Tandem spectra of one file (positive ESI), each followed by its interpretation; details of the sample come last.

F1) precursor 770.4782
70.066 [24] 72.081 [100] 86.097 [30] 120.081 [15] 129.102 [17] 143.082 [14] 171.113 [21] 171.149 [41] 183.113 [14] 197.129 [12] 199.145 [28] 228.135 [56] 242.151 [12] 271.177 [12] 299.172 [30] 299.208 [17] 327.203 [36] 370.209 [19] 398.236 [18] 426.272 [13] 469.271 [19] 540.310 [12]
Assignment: Small ions: 171.149 C9H19N2O+, 143.082 C6H11N2O2+, 129.102 C6H13N2O+, 120.081 C8H10N+, 86.097 C5H12N+, 72.081 C4H10N+, 70.066 C4H8N+. Commonly read as 120.081 (phenylalanine immonium), 86.097 (leucine or isoleucine immonium), 70.066 (proline immonium), though other structures fit. tR 186 s.

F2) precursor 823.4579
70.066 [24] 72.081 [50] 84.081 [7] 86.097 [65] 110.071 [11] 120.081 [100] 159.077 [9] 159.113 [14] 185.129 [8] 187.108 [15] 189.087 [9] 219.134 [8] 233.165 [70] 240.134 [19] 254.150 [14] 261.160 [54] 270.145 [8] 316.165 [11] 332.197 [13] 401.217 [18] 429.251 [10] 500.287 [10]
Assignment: Small ions: 159.077 C6H11N2O3+, 120.081 C8H10N+, 110.071 C5H8N3+, 86.097 C5H12N+, 84.081 C5H10N+, 72.081 C4H10N+, 70.066 C4H8N+. Commonly read as 120.081 (phenylalanine immonium), 86.097 (leucine or isoleucine immonium), 70.066 (proline immonium), though other structures fit. tR 186 s.

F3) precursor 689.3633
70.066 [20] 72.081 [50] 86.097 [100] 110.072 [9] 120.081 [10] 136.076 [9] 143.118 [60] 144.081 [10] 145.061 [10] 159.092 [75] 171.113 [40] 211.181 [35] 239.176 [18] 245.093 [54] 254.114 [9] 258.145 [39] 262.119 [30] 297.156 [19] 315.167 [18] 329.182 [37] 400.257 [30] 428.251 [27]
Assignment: Tentative composition C32H49N8O9+. tR 187 s.
Fragment ions: 70.066 C4H8N+; 72.081 C4H10N+; 86.097 C5H12N+; 110.072 C5H8N3+; 120.081 C8H10N+; 136.076 C8H10NO+; 143.118 C7H15N2O+; 144.081 C10H10N+; 145.061 C5H9N2O3+; 159.092 C10H11N2+; 171.113 C8H15N2O2+; 211.181 C12H23N2O+; 239.176 C13H23N2O2+; 245.093 C13H13N2O3+; 254.114 C11H16N3O4+; 258.145 C11H20N3O4+; 262.119 C13H16N3O3+; 428.251 C19H34N5O6+

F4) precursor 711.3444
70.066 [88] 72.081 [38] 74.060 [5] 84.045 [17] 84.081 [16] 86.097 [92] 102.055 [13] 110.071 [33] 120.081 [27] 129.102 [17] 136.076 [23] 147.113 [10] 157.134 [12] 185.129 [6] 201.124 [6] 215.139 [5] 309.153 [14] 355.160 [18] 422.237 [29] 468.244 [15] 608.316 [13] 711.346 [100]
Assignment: Small ions: 157.134 C8H17N2O+, 147.113 C6H15N2O2+, 129.102 C6H13N2O+, 120.081 C8H10N+, 110.071 C5H8N3+, 102.055 C4H8NO2+, 86.097 C5H12N+, 84.081 C5H10N+, 84.045 C4H6NO+, 74.060 C3H8NO+, 72.081 C4H10N+, 70.066 C4H8N+. Commonly read as 120.081 (phenylalanine immonium), 110.071 (histidine immonium), 86.097 (leucine or isoleucine immonium), though other structures fit. tR 187 s.

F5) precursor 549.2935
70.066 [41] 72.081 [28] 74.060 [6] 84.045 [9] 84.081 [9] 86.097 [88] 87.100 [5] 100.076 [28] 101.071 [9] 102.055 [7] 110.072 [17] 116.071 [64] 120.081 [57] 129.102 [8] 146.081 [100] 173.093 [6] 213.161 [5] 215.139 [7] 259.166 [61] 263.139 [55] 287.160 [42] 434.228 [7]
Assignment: C27H41N4O8+; most likely C27H40N4O8 as [M+H]+. No structure assigned. tR 188 s.
Fragment ions: 70.066 C4H8N+; 72.081 C4H10N+; 74.060 C3H8NO+; 84.045 C4H6NO+; 84.081 C5H10N+; 86.097 C5H12N+; 100.076 C5H10NO+; 101.071 C4H9N2O+; 102.055 C4H8NO2+; 110.072 C5H8N3+; 116.071 C5H10NO2+; 120.081 C8H10N+; 129.102 C6H13N2O+; 146.081 C6H12NO3+; 173.093 C7H13N2O3+; 213.161 C11H21N2O2+; 215.139 C10H19N2O3+; 259.166 C12H23N2O4+; 263.139 C14H19N2O3+; 287.160 C13H23N2O5+; 434.228 C22H32N3O6+

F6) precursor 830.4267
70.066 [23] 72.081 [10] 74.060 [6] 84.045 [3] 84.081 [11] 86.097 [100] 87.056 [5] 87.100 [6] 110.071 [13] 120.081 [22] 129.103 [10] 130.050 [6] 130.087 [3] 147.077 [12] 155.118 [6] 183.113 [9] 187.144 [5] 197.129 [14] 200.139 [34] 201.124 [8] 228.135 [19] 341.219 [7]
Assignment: Tentative composition C35H60N9O14+. tR 188 s.
Fragment ions: 70.066 C4H8N+; 72.081 C4H10N+; 74.060 C3H8NO+; 84.081 C5H10N+; 86.097 C5H12N+; 87.056 C3H7N2O+; 110.071 C5H8N3+; 120.081 C8H10N+; 129.103 C6H13N2O+; 130.050 C5H8NO3+; 147.077 C5H11N2O3+; 155.118 C8H15N2O+; 183.113 C9H15N2O2+; 187.144 C9H19N2O2+; 197.129 C10H17N2O2+; 200.139 C9H18N3O2+; 201.124 C9H17N2O3+; 228.135 C10H18N3O3+

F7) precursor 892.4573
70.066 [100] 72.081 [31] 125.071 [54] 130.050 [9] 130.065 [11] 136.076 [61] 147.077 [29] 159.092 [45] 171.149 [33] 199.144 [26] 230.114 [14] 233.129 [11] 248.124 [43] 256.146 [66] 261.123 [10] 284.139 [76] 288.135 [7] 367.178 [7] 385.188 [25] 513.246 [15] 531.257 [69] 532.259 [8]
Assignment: [M+H]+ of C44H61N9O11; probably CC(C)C(N)C(=O)NC(C(=O)NC(Cc1ccc(O)cc1)C(=O)N1CCCC1C(=O)NC(Cc1c[nH]c2ccccc12)C(=O)NC(C(=O)NC(CCC(N)=O)C(=O)O)C(C)O)C(C)C or a near isomer. Likely class: Polypeptides. tR 190 s.
Chance of each structure for C44H61N9O11 [M+H]+: 0.77 CC(C)C(N)C(=O)NC(C(=O)NC(Cc1ccc(O)cc1)C(=O)N1CCCC1C(=O)NC(Cc1c[nH]c2ccccc12)C(=O)NC(C(=O)NC(CCC(N)=O)C(=O)O)C(C)O)C(C)C; 0.23 not listed
Fragment ions: 70.066 C4H8N+; 72.081 C4H10N+; 125.071 C6H9N2O+; 130.050 C5H8NO3+; 130.065 C9H8N+; 136.076 C8H10NO+; 147.077 C5H11N2O3+; 159.092 C10H11N2+; 171.149 C9H19N2O+; 199.144 C10H19N2O2+; 230.114 C9H16N3O4+; 233.129 C13H17N2O2+; 248.124 C9H18N3O5+; 256.146 C15H18N3O+; 261.123 C14H17N2O3+; 284.139 C16H18N3O2+; 288.135 C15H18N3O3+; 367.178 C20H23N4O3+

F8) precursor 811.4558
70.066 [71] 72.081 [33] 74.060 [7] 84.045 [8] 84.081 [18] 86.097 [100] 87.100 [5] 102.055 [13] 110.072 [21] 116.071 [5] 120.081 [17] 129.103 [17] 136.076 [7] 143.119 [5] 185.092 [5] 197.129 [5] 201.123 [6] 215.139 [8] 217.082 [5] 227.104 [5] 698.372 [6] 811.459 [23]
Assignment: Tentative composition C37H63N8O12+. This ion alone may not settle the call. tR 190 s.
Fragment ions: 70.066 C4H8N+; 72.081 C4H10N+; 74.060 C3H8NO+; 84.045 C4H6NO+; 84.081 C5H10N+; 86.097 C5H12N+; 102.055 C4H8NO2+; 110.072 C5H8N3+; 116.071 C5H10NO2+; 120.081 C8H10N+; 129.103 C6H13N2O+; 136.076 C8H10NO+; 143.119 C7H15N2O+; 185.092 C8H13N2O3+; 197.129 C10H17N2O2+; 201.123 C9H17N2O3+; 215.139 C10H19N2O3+; 217.082 C8H13N2O5+; 698.372 C31H52N7O11+; 811.459 C37H63N8O12+ precursor

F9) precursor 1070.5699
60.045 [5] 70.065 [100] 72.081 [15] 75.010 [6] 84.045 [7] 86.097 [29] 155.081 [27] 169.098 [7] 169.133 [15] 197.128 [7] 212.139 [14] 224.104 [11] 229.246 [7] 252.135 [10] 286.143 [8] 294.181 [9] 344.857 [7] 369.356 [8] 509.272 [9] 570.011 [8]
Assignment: Small ions: 86.097 C5H12N+, 84.045 C4H6NO+, 72.081 C4H10N+, 70.065 C4H8N+. Commonly read as 86.097 (leucine or isoleucine immonium), 70.065 (proline immonium), though other structures fit. tR 191 s.

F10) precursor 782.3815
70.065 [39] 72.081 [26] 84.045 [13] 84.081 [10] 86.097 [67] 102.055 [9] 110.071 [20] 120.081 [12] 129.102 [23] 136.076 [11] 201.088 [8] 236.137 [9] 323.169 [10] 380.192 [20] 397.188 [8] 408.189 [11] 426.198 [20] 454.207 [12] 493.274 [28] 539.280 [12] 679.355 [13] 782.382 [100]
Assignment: Tentative composition C35H53N9NaO10+. Likely class: Polypeptides. tR 191 s.
Fragment ions: 70.065 C4H8N+; 72.081 C4H10N+; 84.045 C4H6NO+; 84.081 C5H10N+; 86.097 C5H12N+; 102.055 C4H8NO2+; 110.071 C5H8N3+; 120.081 C8H10N+; 129.102 C6H13N2O+; 136.076 C8H10NO+; 782.382 C35H53N9NaO10+ precursor

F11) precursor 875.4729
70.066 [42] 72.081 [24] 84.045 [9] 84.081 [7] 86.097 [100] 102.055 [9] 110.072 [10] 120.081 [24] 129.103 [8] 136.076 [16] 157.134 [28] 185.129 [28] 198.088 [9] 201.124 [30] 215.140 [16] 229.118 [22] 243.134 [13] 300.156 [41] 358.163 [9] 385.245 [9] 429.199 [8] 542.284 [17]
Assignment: C50H63N6O8+; most likely C25H31N3O4 as [2M+H]+. No structure assigned. This ion alone may not settle the call. tR 193 s.
Fragment ions: 70.066 C4H8N+; 72.081 C4H10N+; 84.045 C4H6NO+; 84.081 C5H10N+; 86.097 C5H12N+; 102.055 C4H8NO2+; 110.072 C5H8N3+; 120.081 C8H10N+; 129.103 C6H13N2O+; 136.076 C8H10NO+; 157.134 C8H17N2O+; 185.129 C9H17N2O2+; 198.088 C8H12N3O3+; 201.124 C9H17N2O3+; 215.140 C10H19N2O3+; 229.118 C10H17N2O4+; 243.134 C11H19N2O4+; 300.156 C13H22N3O5+; 385.245 C18H33N4O5+

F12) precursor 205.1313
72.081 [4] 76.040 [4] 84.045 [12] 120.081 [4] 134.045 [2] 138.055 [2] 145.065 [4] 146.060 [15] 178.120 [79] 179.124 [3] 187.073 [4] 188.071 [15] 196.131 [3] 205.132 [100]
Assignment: Tentative composition C10H18N2NaO+. tR 194 s.
Fragment ions: 72.081 C4H10N+; 84.045 C4H6NO+; 120.081 C8H10N+ (loss of C2H8NNaO); 178.120 C9H17NNaO+ (loss of HCN); 205.132 C10H18N2NaO+ precursor

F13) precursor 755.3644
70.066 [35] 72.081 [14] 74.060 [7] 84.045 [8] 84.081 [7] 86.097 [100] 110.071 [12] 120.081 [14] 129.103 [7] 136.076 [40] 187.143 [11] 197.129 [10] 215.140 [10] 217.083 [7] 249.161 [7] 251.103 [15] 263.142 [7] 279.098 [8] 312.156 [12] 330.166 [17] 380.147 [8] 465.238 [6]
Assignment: C34H55N6O11S+; most likely C34H54N6O11S as [M+H]+. No structure assigned. tR 194 s.
Fragment ions: 70.066 C4H8N+; 72.081 C4H10N+; 74.060 C3H8NO+; 84.045 C4H6NO+; 84.081 C5H10N+; 86.097 C5H12N+; 110.071 C5H8N3+; 120.081 C8H10N+; 129.103 C6H13N2O+; 136.076 C8H10NO+; 197.129 C10H17N2O2+; 215.140 C10H19N2O3+; 249.161 C14H21N2O2+; 251.103 C12H15N2O4+; 312.156 C14H22N3O5+; 330.166 C14H24N3O6+

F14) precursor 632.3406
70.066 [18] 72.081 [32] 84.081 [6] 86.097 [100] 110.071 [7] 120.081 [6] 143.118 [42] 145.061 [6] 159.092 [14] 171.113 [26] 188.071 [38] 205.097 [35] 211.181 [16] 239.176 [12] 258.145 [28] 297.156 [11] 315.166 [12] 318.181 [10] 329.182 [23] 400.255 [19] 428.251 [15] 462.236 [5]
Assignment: Tentative composition C30H46N7O8+. tR 194 s.
Fragment ions: 70.066 C4H8N+; 72.081 C4H10N+; 84.081 C5H10N+; 86.097 C5H12N+; 110.071 C5H8N3+; 120.081 C8H10N+; 143.118 C7H15N2O+; 145.061 C5H9N2O3+; 159.092 C10H11N2+; 171.113 C8H15N2O2+; 188.071 C11H10NO2+; 205.097 C11H13N2O2+; 211.181 C12H23N2O+; 239.176 C13H23N2O2+; 258.145 C11H20N3O4+; 315.166 C13H23N4O5+; 318.181 C17H24N3O3+; 329.182 C14H25N4O5+; 400.255 C18H34N5O5+; 428.251 C19H34N5O6+; 462.236 C22H32N5O6+

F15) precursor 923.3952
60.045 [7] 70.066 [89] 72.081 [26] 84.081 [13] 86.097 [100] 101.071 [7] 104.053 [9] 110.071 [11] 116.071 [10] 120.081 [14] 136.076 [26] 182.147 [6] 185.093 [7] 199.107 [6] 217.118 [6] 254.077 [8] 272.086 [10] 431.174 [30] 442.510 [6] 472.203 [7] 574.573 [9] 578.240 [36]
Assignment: Small ions: 136.076 C8H10NO+, 120.081 C8H10N+, 116.071 C5H10NO2+, 110.071 C5H8N3+, 101.071 C4H9N2O+, 86.097 C5H12N+, 84.081 C5H10N+, 72.081 C4H10N+, 70.066 C4H8N+, 60.045 C2H6NO+. Commonly read as 136.076 (tyrosine immonium), 86.097 (leucine or isoleucine immonium), 70.066 (proline immonium), though other structures fit. tR 195 s.

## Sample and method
Source: Mus musculus
MS platform: Q Exactive
Study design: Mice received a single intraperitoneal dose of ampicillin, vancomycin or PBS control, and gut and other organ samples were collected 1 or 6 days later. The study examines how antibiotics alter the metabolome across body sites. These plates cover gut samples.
Run details: method: reverse phase C18, positive ESI, Q Exactive; material: colon; extract: methanol-water (1:1)
Data set: ABX 3D Mouse Plates 1-16
